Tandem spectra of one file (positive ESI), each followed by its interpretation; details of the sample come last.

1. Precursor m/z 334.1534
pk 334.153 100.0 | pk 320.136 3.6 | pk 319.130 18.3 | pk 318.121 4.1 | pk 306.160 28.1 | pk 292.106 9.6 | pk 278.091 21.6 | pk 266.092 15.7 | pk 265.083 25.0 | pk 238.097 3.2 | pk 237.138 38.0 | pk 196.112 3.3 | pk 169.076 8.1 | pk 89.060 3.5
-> Likely calcium adduct ion: CaC13H28NO6+. tR 639 s.

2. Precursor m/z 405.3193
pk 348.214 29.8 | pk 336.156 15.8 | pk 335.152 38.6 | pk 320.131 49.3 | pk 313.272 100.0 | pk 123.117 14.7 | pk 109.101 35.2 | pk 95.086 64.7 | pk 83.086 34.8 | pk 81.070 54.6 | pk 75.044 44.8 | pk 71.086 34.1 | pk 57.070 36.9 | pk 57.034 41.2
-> [M+H]+ of C22H44O6; a weak lead is [3-(2,3-dihydroxypropoxy)-2-hydroxypropyl] hexadecanoate, CCCCCCCCCCCCCCCC(=O)OCC(O)COCC(O)CO or something close to it. Likely class: Glycerolipids. tR 640 s.
Annotated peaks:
57.034 = C3H5O+
57.070 = C4H9+
71.086 = C5H11+
75.044 = C3H7O2+
81.070 = C6H9+
83.086 = C6H11+
95.086 = C7H11+
109.101 = C8H13+
123.117 = C9H15+
313.272 = C19H37O3+ (C3H8O3 lost)
Ranked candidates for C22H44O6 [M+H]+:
[3-(2,3-dihydroxypropoxy)-2-hydroxypropyl] hexadecanoate, CCCCCCCCCCCCCCCC(=O)OCC(O)COCC(O)CO: 34%
[2-(2,3-dihydroxypropoxy)-3-hydroxypropyl] hexadecanoate, CCCCCCCCCCCCCCCC(=O)OCC(CO)OCC(O)CO: 6%
CCCCCCCCCCCCCCCC(=O)OC(CO)COCC(O)CO (in silico): 3%
not listed: 57%

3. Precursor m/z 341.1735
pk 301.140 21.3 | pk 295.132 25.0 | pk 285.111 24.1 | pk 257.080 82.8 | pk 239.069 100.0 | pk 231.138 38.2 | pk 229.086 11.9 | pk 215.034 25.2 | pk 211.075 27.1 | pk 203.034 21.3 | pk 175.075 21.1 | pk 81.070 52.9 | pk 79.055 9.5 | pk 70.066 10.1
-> Losses from the precursor: C2H6O to 295.132, C4H8 to 285.111. By mass alone: 81.070 C6H9+, 79.055 C6H7+, 70.066 C4H8N+. tR 640 s.

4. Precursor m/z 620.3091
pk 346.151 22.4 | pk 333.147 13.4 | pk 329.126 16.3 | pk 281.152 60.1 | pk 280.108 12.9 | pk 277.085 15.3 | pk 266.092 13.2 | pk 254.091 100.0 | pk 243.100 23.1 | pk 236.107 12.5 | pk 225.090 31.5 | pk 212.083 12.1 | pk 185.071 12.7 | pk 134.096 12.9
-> [M+H]+ of C38H41N3O5; a weak lead is C=CC(C)(C)c1[nH]c2ccccc2c1C=C1NC(=O)C2(CC(C)C=CC2C=Cc2c(O)cc(CC=C(C)C)c(O)c2C=O)NC1=O or something close to it. Likely class: Prenol lipids. tR 643 s.
Annotated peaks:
134.096 = C9H12N+
185.071 = C11H9N2O+
212.083 = C14H12O2+•
225.090 = C15H13O2+
236.107 = C16H14NO+
243.100 = C13H13N3O2+•
254.091 = C14H12N3O2+
266.092 = C15H12N3O2+
277.085 = C18H13O3+
280.108 = C16H14N3O2+
281.152 = C19H21O2+
329.126 = C18H19NO5+•
333.147 = C22H21O3+
346.151 = C18H22N2O5+•
Ranked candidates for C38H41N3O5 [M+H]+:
C=CC(C)(C)c1[nH]c2ccccc2c1C=C1NC(=O)C2(CC(C)C=CC2C=Cc2c(O)cc(CC=C(C)C)c(O)c2C=O)NC1=O: 25%
C=CC(C)(C)c1[nH]c2ccccc2c1C=C1NC(=O)C2(CC(C=Cc3c(O)cc(CC=C(C)C)c(O)c3C=O)C=CC2C)NC1=O: 11%
not listed: 64%

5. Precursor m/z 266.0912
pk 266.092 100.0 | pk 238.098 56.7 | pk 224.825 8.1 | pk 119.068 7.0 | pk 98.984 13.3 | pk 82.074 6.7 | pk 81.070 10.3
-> Tentatively Cc1cc(=O)c2c(ccc3[nH]c(-c4ccco4)nc32)[nH]1 (C15H11N3O2, [M+H]+). tR 643 s.
Annotated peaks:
238.098 = C14H12N3O+ (CO lost)
266.092 = precursor
Ranked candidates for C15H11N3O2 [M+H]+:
Cc1cc(=O)c2c(ccc3[nH]c(-c4ccco4)nc32)[nH]1: 52%
not listed: 48%

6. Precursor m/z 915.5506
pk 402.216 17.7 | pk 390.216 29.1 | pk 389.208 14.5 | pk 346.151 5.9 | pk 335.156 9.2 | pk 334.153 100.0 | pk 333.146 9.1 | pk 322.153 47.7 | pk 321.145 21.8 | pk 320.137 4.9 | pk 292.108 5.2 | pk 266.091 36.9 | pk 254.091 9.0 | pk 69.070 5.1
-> Ion C58H71N6O4+, likely [2M+H]+ of C29H35N3O2; structure open. This ion alone may not settle the call. tR 647 s.
Annotated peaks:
69.070 = C5H9+
254.091 = C14H12N3O2+
266.091 = C15H12N3O2+
292.108 = C17H14N3O2+
320.137 = C14H18N5O4+
321.145 = C17H17N6O+
333.146 = C18H17N6O+
346.151 = C16H20N5O4+
389.208 = C22H25N6O+
402.216 = C25H28N3O2+

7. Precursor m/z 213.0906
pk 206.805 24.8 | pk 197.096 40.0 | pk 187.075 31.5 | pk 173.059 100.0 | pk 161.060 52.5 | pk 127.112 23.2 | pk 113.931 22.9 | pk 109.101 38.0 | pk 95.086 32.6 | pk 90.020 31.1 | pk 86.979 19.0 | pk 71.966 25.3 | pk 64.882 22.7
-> Best ion formula, uncertain: C14H13O2+. tR 649 s.

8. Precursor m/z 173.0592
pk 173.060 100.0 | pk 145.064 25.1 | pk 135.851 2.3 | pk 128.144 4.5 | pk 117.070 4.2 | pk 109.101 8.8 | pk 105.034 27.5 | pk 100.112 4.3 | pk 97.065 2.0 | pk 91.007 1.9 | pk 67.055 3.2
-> Likely Menadione, CC1=CC(=O)c2ccccc2C1=O or a close isomer (C11H8O2, [M+H]+). tR 653 s.
Annotated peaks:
105.034 = C7H5O+ (C4H4O lost)
117.070 = C9H9+ (C2O2 lost)
145.064 = C10H9O+ (CO lost)
173.060 = precursor
Ranked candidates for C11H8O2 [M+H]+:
Menadione, CC1=CC(=O)c2ccccc2C1=O: 45%
not listed: 55%

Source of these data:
Organisms in the study include: Bacteria, Fungi
Instrument: Q Exactive Plus
Material: building material coupon swab
Setting: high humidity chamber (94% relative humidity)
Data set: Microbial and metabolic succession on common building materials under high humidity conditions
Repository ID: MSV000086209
